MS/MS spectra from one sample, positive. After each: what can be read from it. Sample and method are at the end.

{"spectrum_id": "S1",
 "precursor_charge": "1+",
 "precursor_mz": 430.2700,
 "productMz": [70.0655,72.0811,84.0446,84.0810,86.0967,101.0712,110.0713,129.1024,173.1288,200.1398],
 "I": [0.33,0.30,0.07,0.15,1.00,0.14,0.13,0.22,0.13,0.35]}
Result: Small ions: 173.1288 C8H17N2O2+, 129.1024 C6H13N2O+, 110.0713 C5H8N3+, 101.0712 C4H9N2O+, 86.0967 C5H12N+, 84.0810 C5H10N+, 84.0446 C4H6NO+, 72.0811 C4H10N+, 70.0655 C4H8N+. Possible markers: 86.0967 (leucine or isoleucine immonium), 70.0655 (proline immonium). Candidate ion formulas, none certain: C24H36N3O4+ (94% of fragment height). RT = 2.4 min

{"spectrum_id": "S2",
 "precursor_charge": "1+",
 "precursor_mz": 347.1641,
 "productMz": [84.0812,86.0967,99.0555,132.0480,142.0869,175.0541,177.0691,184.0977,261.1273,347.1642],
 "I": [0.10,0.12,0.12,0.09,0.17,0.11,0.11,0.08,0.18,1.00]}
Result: Small ions: 142.0869 C7H12NO2+, 99.0555 C4H7N2O+, 86.0967 C5H12N+, 84.0812 C5H10N+. Possible markers: 86.0967 (leucine or isoleucine immonium), 84.0812 (lysine or pipecolate immonium). Candidate ion formulas, none certain: C15H27N2O5S+ (100% of fragment height). RT = 2.3 min

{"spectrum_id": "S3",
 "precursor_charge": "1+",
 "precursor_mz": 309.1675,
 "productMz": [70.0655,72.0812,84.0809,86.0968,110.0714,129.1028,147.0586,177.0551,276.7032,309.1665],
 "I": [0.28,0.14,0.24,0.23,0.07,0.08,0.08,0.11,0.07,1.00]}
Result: Small ions: 129.1028 C6H13N2O+, 110.0714 C5H8N3+, 86.0968 C5H12N+, 84.0809 C5H10N+, 72.0812 C4H10N+, 70.0655 C4H8N+. Possible markers: 110.0714 (histidine immonium), 86.0968 (leucine or isoleucine immonium), 84.0809 (lysine or pipecolate immonium). Candidate ion formulas, none certain: C13H21N6O3+ (73% of fragment height). RT = 2.2 min

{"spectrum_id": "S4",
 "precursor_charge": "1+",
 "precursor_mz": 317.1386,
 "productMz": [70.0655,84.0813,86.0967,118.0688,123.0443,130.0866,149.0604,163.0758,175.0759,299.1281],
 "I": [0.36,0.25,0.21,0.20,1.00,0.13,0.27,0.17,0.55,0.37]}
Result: Neutral losses: H2O to 299.1281. Small ions: 130.0866 C6H12NO2+, 123.0443 C7H7O2+, 86.0967 C5H12N+, 84.0813 C5H10N+, 70.0655 C4H8N+. Possible markers: 86.0967 (leucine or isoleucine immonium), 84.0813 (lysine or pipecolate immonium), 70.0655 (proline immonium). Candidate ion formulas, none certain: C12H22N4O4P+ (94% of fragment height). RT = 2.4 min

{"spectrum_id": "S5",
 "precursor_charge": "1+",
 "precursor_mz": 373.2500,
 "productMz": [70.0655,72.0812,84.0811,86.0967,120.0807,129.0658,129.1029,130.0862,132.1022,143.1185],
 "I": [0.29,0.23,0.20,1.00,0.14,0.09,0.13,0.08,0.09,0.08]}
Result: Small ions: 143.1185 C7H15N2O+, 132.1022 C6H14NO2+, 129.1029 C6H13N2O+, 129.0658 C5H9N2O2+, 120.0807 C8H10N+, 86.0967 C5H12N+, 84.0811 C5H10N+, 72.0812 C4H10N+, 70.0655 C4H8N+. Possible markers: 86.0967 (leucine or isoleucine immonium), 84.0811 (lysine or pipecolate immonium), 70.0655 (proline immonium). Candidate ion formulas, none certain: C22H33N2O3+ (87% of fragment height). RT = 2.4 min

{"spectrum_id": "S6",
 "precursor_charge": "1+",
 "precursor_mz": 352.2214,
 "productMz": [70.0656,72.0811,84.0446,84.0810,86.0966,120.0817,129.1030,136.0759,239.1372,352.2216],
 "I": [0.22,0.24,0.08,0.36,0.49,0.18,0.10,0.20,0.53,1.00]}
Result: Ion formula probably C16H31N3NaO4+. Confidence 0.69. RT = 2.4 min.
Fragment ions: m/z 70.0656 C4H8N+ | m/z 72.0811 C4H10N+ | m/z 84.0446 C4H6NO+ | m/z 84.0810 C5H10N+ | m/z 86.0966 C5H12N+ | m/z 120.0817 C8H10N+ | m/z 129.1030 C6H13N2O+ | m/z 136.0759 C8H10NO+ | m/z 239.1372 C10H20N2NaO3+ loss of C6H11NO | m/z 352.2216 C16H31N3NaO4+ precursor

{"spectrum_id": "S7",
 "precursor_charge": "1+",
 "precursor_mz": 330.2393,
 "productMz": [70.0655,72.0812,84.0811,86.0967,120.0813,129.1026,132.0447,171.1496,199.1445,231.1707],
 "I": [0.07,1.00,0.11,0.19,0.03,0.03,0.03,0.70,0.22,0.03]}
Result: Likely formula C16H31N3O4 ([M+H]+, ion C16H32N3O4+). Confidence 0.97. RT = 2.4 min.
Fragment ions: m/z 70.0655 C4H8N+ | m/z 72.0812 C4H10N+ | m/z 84.0811 C5H10N+ | m/z 86.0967 C5H12N+ | m/z 171.1496 C9H19N2O+ loss of C7H13NO3 | m/z 199.1445 C10H19N2O2+ loss of C6H13NO2
Possible structures for C16H31N3O4 [M+H]+ (probability): Val-Val-Leu, CC(C)CC(NC(=O)C(NC(=O)C(N)C(C)C)C(C)C)C(=O)O (0.29) | Val-Val-Ile, CCC(C)C(NC(=O)C(NC(=O)C(N)C(C)C)C(C)C)C(=O)O (0.18) | other (0.53)

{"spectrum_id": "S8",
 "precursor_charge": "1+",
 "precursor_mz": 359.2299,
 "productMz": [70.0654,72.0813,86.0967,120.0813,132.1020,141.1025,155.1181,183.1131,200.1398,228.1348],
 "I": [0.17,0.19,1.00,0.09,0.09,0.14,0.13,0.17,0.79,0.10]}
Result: [M+H]+ of C16H30N4O5; a weak lead is Asn-Ile-Leu, CCC(C)C(NC(=O)C(N)CC(N)=O)C(=O)NC(CC(C)C)C(=O)O or something close to it. Class: Polypeptides. Confidence 0.51. RT = 2.5 min.
Fragment ions: m/z 70.0654 C4H8N+ | m/z 72.0813 C4H10N+ | m/z 86.0967 C5H12N+ | m/z 120.0813 C8H10N+ | m/z 132.1020 C6H14NO2+ | m/z 141.1025 C7H13N2O+ | m/z 155.1181 C8H15N2O+ | m/z 183.1131 C9H15N2O2+ loss of C7H16N2O3 | m/z 200.1398 C9H18N3O2+ loss of C7H13NO3 | m/z 228.1348 C10H18N3O3+ loss of C6H13NO2

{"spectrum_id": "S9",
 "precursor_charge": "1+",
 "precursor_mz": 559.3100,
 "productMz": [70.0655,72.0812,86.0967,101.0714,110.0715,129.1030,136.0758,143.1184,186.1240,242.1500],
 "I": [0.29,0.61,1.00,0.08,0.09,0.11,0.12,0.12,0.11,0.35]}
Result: Candidate ion formulas, none certain: C24H43N6O9+ (81% of fragment height). Top candidate: [M+H]+ of C24H42N6O9. Under C24H43N6O9+: main product ions: 242.1500 C11H20N3O3+, 186.1240 C8H16N3O2+, 143.1184 C7H15N2O+, 136.0758 C8H10NO+, 129.1030 C6H13N2O+, 110.0715 C5H8N3+, 101.0714 C4H9N2O+, 86.0967 C5H12N+, 72.0812 C4H10N+, 70.0655 C4H8N+. RT = 2.4 min

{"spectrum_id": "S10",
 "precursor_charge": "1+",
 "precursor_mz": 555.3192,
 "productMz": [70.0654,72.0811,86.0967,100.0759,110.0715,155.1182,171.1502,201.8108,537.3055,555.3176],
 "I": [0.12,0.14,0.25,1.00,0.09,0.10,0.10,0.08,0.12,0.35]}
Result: Small ions: 171.1502 C9H19N2O+, 155.1182 C8H15N2O+, 110.0715 C5H8N3+, 100.0759 C5H10NO+, 86.0967 C5H12N+, 72.0811 C4H10N+, 70.0654 C4H8N+. Possible markers: 86.0967 (leucine or isoleucine immonium). Candidate ion formulas, none certain: C30H43N4O6+ (79% of fragment height). RT = 2.4 min

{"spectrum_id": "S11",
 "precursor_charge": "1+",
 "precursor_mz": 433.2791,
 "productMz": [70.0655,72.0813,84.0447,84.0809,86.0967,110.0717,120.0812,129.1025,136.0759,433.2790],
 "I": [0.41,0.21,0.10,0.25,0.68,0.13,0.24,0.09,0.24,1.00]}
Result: Small ions: 136.0759 C8H10NO+, 129.1025 C6H13N2O+, 120.0812 C8H10N+, 86.0967 C5H12N+, 84.0809 C5H10N+, 84.0447 C4H6NO+, 72.0813 C4H10N+, 70.0655 C4H8N+. Possible markers: 136.0759 (tyrosine immonium), 120.0812 (phenylalanine immonium), 86.0967 (leucine or isoleucine immonium). RT = 2.4 min

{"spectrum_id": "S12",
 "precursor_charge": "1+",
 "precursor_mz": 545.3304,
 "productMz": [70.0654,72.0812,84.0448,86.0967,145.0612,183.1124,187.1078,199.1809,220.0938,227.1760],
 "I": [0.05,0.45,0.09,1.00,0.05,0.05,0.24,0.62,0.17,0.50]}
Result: Ion formula probably C24H45N6O8+. Confidence 0.69. RT = 2.2 min.
Fragment ions: m/z 70.0654 C4H8N+ | m/z 72.0812 C4H10N+ | m/z 84.0448 C4H6NO+ | m/z 86.0967 C5H12N+ | m/z 145.0612 C5H9N2O3+ | m/z 183.1124 C9H15N2O2+ | m/z 187.1078 C8H15N2O3+ | m/z 199.1809 C11H23N2O+ | m/z 220.0938 C7H14N3O5+ | m/z 227.1760 C12H23N2O2+

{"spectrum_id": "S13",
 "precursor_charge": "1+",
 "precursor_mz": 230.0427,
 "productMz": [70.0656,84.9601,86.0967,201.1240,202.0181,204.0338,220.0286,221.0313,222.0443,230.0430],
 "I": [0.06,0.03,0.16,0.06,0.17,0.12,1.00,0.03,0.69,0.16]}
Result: Ion formula probably C10H9NNaO4+. Another ion of the same compound would help confirm this. Some main peaks are unassigned, so the spectrum may be mixed. RT = 2.2 min

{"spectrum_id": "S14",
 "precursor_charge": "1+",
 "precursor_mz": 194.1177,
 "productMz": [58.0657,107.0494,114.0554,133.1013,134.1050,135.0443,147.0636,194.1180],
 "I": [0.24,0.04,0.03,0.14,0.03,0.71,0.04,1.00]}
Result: Tentatively (4-carboxyphenyl)methyl-trimethylazanium, C[N+](C)(C)Cc1ccc(C(=O)O)cc1 (C11H16NO2, [M]+). Confidence 0.55. RT = 2.3 min.
Fragment ions: m/z 58.0657 C3H8N+ loss of C8H8O2 | m/z 107.0494 C7H7O+ loss of C4H9NO | m/z 133.1013 C10H13+ loss of CH3NO2 | m/z 135.0443 C8H7O2+ loss of C3H9N | m/z 194.1180 C11H16NO2+ precursor
Possible structures for C11H16NO2 [M]+ (probability): (4-carboxyphenyl)methyl-trimethylazanium, C[N+](C)(C)Cc1ccc(C(=O)O)cc1 (0.55) | (3-carboxyphenyl)methyl-trimethylazanium, C[N+](C)(C)Cc1cccc(C(=O)O)c1 (0.06) | other (0.39)

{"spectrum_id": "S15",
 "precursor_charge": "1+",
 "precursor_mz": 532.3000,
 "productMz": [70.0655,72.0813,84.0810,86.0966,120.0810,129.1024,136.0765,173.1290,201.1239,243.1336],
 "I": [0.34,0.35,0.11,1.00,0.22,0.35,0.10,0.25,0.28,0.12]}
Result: Ion formula probably C23H42N5O9+. A better scan would help confirm this. Confidence 0.76. RT = 2.5 min.
Fragment ions: m/z 70.0655 C4H8N+ | m/z 72.0813 C4H10N+ | m/z 84.0810 C5H10N+ | m/z 86.0966 C5H12N+ | m/z 120.0810 C8H10N+ | m/z 129.1024 C6H13N2O+ | m/z 136.0765 C8H10NO+ | m/z 173.1290 C8H17N2O2+ | m/z 201.1239 C9H17N2O3+ | m/z 243.1336 C11H19N2O4+

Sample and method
Source: Mus musculus
Acquired on: Q Exactive
Extract: methanol-water (1:1)
Method: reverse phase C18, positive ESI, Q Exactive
Title: ABX 3D Mouse Plates 1-16
Tags: 3DMouse
